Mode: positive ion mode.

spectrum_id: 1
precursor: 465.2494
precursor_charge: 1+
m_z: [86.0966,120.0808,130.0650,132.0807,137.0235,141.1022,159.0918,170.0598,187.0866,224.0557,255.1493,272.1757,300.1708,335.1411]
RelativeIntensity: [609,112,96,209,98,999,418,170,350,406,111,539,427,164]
[M+H]+ of C26H32N4O4; a weak lead is CCC(C)C(N)C(=O)NC(Cc1c[nH]c2ccccc12)C(=O)NC(Cc1ccccc1)C(=O)O or something close to it. Class: Polypeptides. Confidence 0.52. Elutes at 327 s.
Peak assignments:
- 335.1411: C23H17N3+•
- 300.1708: C17H22N3O2+
- 272.1757: C16H22N3O+
- 255.1493: C16H19N2O+
- 187.0866: C11H11N2O+
- 170.0598: C11H8NO+
- 159.0918: C10H11N2+
- 141.1022: C7H13N2O+
- 137.0235: C7H5O3+
- 132.0807: C9H10N+
- 130.0650: C9H8N+
- 120.0808: C8H10N+
- 86.0966: C5H12N+
Ranked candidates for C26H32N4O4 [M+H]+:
- CCC(C)C(N)C(=O)NC(Cc1c[nH]c2ccccc12)C(=O)NC(Cc1ccccc1)C(=O)O, p=52%
- CC(C)CC(N)C(=O)NC(Cc1c[nH]c2ccccc12)C(=O)NC(Cc1ccccc1)C(=O)O, p=4%
- not listed, p=44%

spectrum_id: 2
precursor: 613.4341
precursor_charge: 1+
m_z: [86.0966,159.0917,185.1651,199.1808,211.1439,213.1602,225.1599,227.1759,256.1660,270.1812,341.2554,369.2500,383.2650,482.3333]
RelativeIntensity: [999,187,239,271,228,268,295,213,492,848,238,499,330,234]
By mass alone: 159.0917 C10H11N2+, 86.0966 C5H12N+. Elutes at 326 s.

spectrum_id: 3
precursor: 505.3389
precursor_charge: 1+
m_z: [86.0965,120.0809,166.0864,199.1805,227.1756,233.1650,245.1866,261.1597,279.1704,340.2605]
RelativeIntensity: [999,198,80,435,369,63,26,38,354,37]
[M+H]+ of C27H44N4O5; a weak lead is CC(C)CC(N)C(=O)NC(CC(C)C)C(=O)NC(CC(C)C)C(=O)NC(Cc1ccccc1)C(=O)O or something close to it. Class: Polypeptides. Confidence 0.52. Elutes at 327 s.
Peak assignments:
- 279.1704: C15H23N2O3+
- 233.1650: C14H21N2O+
- 227.1756: C12H23N2O2+
- 199.1805: C11H23N2O+
- 166.0864: C9H12NO2+
- 120.0809: C8H10N+
- 86.0965: C5H12N+
Ranked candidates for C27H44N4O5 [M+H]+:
- CC(C)CC(N)C(=O)NC(CC(C)C)C(=O)NC(CC(C)C)C(=O)NC(Cc1ccccc1)C(=O)O, p=16%
- CCC(C)C(N)C(=O)NC(C(=O)NC(C(=O)NC(Cc1ccccc1)C(=O)O)C(C)CC)C(C)CC, p=6%
- not listed, p=78%

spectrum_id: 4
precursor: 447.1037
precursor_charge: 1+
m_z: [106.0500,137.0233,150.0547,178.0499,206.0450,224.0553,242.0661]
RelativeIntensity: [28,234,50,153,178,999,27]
Tentative composition C20H19N2O10+. Confidence 0.88. Elutes at 317 s.
Peak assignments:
- 224.0553: C10H10NO5+
- 206.0450: C10H8NO4+
- 178.0499: C9H8NO3+
- 150.0547: C8H8NO2+
- 137.0233: C7H5O3+

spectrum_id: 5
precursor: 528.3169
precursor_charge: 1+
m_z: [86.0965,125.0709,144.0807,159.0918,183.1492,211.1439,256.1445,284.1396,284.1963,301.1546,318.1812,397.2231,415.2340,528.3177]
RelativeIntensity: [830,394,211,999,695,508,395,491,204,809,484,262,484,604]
C28H42N5O5+; most likely C28H41N5O5 as [M+H]+. No structure assigned. A better scan would help confirm this. Confidence 0.86. Elutes at 329 s.
Peak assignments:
- 528.3177: C28H42N5O5+ precursor
- 415.2340: C22H31N4O4+
- 397.2231: C22H29N4O3+
- 318.1812: C17H24N3O3+
- 301.1546: C17H21N2O3+
- 284.1963: C14H26N3O3+
- 284.1396: C16H18N3O2+
- 256.1445: C15H18N3O+
- 211.1439: C11H19N2O2+
- 183.1492: C10H19N2O+
- 159.0918: C10H11N2+
- 144.0807: C10H10N+
- 125.0709: C6H9N2O+
- 86.0965: C5H12N+

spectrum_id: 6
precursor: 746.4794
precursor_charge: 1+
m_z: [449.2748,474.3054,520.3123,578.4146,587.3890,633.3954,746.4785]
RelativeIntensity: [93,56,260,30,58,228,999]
C36H65N7NaO8+; most likely C36H65N7O8 as [M+Na]+. No structure assigned. This ion alone may not settle the call. Confidence 0.77. Elutes at 330 s.
Peak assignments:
- 746.4785: C36H65N7NaO8+ precursor
- 587.3890: C29H52N6NaO5+

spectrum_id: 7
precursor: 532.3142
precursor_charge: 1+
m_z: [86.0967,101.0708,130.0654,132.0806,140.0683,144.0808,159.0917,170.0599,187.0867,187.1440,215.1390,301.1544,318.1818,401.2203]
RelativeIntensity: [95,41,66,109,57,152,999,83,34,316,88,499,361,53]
By mass alone: 159.0917 C10H11N2+, 144.0808 C10H10N+, 132.0806 C9H10N+, 130.0654 C9H8N+, 86.0967 C5H12N+. Ranked ion formulas (unconfirmed): C30H43N3NaO4+ (100% of fragment height). Elutes at 318 s.

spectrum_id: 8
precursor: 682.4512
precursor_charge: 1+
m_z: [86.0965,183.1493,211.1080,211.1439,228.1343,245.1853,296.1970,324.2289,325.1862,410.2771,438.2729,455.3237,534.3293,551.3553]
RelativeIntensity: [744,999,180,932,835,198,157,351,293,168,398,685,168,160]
C33H60N7O8+; most likely C33H59N7O8 as [M+H]+. No structure assigned. Confidence 0.84. Elutes at 325 s.
Peak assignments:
- 551.3553: C27H47N6O6+
- 534.3293: C27H44N5O6+
- 455.3237: C23H43N4O5+
- 410.2771: C20H36N5O4+
- 324.2289: C17H30N3O3+
- 296.1970: C15H26N3O3+
- 245.1853: C12H25N2O3+
- 228.1343: C10H18N3O3+
- 211.1439: C11H19N2O2+
- 211.1080: C10H15N2O3+
- 183.1493: C10H19N2O+
- 86.0965: C5H12N+

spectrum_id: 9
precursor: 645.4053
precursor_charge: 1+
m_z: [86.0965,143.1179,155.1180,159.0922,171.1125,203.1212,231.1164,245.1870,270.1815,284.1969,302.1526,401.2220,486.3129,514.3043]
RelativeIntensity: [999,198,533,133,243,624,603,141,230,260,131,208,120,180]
By mass alone: 159.0922 C10H11N2+, 155.1180 C8H15N2O+, 143.1179 C7H15N2O+, 86.0965 C5H12N+. Elutes at 325 s.

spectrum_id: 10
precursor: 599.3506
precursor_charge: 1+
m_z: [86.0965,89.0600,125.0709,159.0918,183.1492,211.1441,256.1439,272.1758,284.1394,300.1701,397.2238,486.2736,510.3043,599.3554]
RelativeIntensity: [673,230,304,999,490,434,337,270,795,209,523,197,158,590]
By mass alone: 159.0918 C10H11N2+, 125.0709 C6H9N2O+, 89.0600 C4H9O2+, 86.0965 C5H12N+. Elutes at 316 s.

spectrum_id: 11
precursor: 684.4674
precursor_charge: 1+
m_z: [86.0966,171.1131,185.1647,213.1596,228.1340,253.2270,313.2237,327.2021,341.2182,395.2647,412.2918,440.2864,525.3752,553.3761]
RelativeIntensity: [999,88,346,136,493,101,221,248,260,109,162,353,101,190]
C33H62N7O8+; most likely C33H61N7O8 as [M+H]+. No structure assigned. A better scan would help confirm this. Confidence 0.81. Elutes at 333 s.
Peak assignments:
- 525.3752: C26H49N6O5+
- 440.2864: C21H38N5O5+
- 313.2237: C15H29N4O3+
- 253.2270: C15H29N2O+
- 228.1340: C10H18N3O3+
- 213.1596: C11H21N2O2+
- 185.1647: C10H21N2O+
- 171.1131: C8H15N2O2+
- 86.0966: C5H12N+

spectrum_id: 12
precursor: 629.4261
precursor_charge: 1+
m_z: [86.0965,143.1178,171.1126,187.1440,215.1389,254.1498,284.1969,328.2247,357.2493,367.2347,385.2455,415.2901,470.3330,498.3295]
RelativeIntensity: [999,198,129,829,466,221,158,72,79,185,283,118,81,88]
By mass alone: 143.1178 C7H15N2O+, 86.0965 C5H12N+. Elutes at 323 s.

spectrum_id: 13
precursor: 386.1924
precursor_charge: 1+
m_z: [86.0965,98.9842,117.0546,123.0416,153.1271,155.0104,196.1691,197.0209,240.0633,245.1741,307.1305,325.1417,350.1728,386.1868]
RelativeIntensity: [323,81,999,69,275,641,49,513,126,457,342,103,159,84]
Precursor loses C2H8NO4P to 245.1741. By mass alone: 117.0546 C5H9O3+, 86.0965 C5H12N+. Ranked ion formulas (unconfirmed): C15H33NO8P+ (85% of fragment height). Elutes at 318 s.

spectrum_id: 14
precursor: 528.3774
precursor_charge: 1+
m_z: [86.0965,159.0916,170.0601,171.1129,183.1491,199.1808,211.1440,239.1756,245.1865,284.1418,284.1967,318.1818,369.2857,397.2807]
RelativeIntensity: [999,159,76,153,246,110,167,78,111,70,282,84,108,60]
By mass alone: 171.1129 C8H15N2O2+, 159.0916 C10H11N2+, 86.0965 C5H12N+. Elutes at 323 s.

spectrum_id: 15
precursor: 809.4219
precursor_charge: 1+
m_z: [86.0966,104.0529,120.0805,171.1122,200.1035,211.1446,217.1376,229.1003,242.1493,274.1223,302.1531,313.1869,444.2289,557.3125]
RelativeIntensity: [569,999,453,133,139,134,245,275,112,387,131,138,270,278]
By mass alone: 120.0805 C8H10N+, 86.0966 C5H12N+. Elutes at 318 s.

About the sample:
Sample origin: Escherichia coli
Instrument: Q Exactive
Preparation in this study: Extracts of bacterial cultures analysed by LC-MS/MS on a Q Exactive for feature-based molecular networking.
Sample: strain: Nissle
Project: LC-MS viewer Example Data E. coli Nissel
Tags: LC-MS viewer, Feature-based Molecular Networking, Metabolomics, Test Data, KO Mutant, E. coli Nissel
MassIVE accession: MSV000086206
